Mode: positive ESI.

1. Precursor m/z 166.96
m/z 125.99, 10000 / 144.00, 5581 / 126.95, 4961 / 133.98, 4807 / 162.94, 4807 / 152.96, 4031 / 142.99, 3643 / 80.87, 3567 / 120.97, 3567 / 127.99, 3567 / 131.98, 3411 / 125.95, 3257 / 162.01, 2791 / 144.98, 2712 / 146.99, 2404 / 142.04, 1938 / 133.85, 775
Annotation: Likely inorganic or metal-containing ion. Retention time: 47.7 min.

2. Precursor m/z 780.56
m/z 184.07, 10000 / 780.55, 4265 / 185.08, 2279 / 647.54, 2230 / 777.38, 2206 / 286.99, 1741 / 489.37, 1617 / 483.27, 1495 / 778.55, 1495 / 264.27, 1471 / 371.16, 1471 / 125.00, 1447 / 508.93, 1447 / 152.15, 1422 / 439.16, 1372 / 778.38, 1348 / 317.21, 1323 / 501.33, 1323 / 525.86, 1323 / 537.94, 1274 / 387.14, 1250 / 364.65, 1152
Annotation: Probably PC 36:5, C44H78NO8P, as [M+H]+. Retention time: 46.3 min.

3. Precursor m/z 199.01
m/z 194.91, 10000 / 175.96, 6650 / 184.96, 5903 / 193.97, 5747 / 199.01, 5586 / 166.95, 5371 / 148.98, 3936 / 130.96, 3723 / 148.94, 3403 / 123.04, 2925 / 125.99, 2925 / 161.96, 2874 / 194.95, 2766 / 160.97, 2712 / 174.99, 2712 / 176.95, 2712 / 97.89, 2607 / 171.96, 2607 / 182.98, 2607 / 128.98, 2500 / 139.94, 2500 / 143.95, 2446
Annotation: Likely inorganic or metal-containing ion. Retention time: 47.3 min.

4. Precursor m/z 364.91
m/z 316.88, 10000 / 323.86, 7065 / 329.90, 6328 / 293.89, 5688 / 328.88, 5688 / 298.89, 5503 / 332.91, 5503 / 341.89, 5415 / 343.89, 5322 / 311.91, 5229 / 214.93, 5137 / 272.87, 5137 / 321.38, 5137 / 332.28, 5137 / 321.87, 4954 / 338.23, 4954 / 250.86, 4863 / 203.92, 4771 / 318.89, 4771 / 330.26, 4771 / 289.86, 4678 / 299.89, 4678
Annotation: Likely inorganic or metal-containing ion. Retention time: 47.9 min.

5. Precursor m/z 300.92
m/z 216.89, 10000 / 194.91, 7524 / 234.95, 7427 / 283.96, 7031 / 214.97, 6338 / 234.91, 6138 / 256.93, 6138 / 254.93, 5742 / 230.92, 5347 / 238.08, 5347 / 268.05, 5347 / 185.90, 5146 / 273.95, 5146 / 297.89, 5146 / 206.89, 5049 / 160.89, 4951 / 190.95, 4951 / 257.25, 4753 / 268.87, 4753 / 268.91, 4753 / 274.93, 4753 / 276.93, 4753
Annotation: Likely inorganic or metal-containing ion. Retention time: 47.8 min.

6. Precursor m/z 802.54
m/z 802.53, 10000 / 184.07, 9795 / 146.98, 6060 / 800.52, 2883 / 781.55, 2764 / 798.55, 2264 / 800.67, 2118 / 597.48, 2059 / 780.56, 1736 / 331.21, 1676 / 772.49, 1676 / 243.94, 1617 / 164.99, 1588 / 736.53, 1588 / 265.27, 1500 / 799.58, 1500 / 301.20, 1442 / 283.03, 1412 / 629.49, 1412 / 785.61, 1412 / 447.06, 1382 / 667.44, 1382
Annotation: Tentative composition C46H77NO8P+. Retention time: 45.3 min.

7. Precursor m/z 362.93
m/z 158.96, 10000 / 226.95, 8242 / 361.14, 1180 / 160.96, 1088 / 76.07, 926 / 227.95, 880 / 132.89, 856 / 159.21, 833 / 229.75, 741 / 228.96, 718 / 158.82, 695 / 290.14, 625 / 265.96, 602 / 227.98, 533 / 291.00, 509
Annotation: Likely inorganic or metal-containing ion. Retention time: 47.1 min.

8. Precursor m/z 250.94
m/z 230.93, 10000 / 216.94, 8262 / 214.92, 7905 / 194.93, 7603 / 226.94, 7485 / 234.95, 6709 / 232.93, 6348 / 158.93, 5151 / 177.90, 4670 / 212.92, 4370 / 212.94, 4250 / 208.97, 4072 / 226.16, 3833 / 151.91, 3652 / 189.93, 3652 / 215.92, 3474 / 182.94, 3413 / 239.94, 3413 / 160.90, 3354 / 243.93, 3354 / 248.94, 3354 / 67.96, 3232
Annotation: Likely inorganic or metal-containing ion. Retention time: 47.4 min.

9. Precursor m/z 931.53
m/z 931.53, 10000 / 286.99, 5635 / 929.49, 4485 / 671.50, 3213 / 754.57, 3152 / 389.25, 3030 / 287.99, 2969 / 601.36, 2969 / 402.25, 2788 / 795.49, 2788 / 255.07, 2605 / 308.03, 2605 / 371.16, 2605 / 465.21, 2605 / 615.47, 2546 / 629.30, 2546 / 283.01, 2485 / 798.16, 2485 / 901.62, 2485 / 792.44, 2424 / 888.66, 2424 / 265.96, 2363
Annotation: A weak lead: PI 40:7, C49H81O13P, [M+Na]+. Retention time: 45.8 min.

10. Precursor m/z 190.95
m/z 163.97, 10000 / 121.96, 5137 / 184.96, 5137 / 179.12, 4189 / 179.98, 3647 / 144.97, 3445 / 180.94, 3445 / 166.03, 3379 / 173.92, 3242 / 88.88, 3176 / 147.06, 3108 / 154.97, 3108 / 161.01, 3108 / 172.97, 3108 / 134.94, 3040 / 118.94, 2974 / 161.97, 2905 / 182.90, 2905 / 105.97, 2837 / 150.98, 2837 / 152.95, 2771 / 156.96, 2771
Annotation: Likely inorganic or metal-containing ion. Retention time: 48.1 min.

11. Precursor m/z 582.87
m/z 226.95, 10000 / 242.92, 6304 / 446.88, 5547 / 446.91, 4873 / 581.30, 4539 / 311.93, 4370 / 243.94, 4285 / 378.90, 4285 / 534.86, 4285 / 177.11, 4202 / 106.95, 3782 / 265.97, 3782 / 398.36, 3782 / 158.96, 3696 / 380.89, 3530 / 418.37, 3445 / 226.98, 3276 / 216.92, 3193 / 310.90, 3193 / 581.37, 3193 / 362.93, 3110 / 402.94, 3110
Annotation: Likely inorganic or metal-containing ion. Retention time: 47.0 min.

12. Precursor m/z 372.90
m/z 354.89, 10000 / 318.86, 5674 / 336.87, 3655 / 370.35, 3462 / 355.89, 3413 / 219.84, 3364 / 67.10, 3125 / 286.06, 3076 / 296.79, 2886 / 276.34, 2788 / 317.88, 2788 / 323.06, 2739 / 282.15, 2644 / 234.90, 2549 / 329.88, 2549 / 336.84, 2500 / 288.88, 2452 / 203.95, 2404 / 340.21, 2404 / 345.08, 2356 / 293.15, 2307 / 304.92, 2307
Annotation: Likely inorganic or metal-containing ion. Retention time: 48.0 min.

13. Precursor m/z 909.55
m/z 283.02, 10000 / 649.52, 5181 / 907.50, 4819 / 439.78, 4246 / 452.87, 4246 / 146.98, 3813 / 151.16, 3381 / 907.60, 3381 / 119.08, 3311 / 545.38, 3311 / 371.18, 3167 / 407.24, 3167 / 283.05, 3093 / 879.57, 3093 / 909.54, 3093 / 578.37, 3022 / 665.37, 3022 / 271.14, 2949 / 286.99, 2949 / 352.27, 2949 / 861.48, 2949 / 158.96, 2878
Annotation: Tentative composition C47H83NaO13P+. This spectrum alone may not be enough to confirm it. Retention time: 44.4 min.

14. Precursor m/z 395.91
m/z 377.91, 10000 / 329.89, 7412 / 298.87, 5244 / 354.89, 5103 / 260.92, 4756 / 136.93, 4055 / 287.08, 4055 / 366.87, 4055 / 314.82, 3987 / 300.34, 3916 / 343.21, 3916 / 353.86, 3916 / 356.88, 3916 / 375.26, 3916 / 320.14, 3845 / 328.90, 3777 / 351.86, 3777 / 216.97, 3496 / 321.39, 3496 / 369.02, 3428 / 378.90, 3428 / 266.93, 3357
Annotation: Likely inorganic or metal-containing ion. Retention time: 47.6 min.

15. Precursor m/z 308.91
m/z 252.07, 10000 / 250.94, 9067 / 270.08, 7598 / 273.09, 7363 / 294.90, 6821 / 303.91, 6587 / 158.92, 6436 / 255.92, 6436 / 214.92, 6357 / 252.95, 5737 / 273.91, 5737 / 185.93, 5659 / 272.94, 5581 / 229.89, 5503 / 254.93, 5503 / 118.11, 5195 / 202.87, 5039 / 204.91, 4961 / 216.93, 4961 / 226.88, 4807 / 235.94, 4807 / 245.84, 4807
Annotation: Likely inorganic or metal-containing ion. Retention time: 47.3 min.

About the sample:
MS platform: maXis
This injection: run type: medium control; dose: 8 mg per 100 uL; material: plant feed
Title: Autism MIA mouse model 20140808
Tags: proteomics
Repository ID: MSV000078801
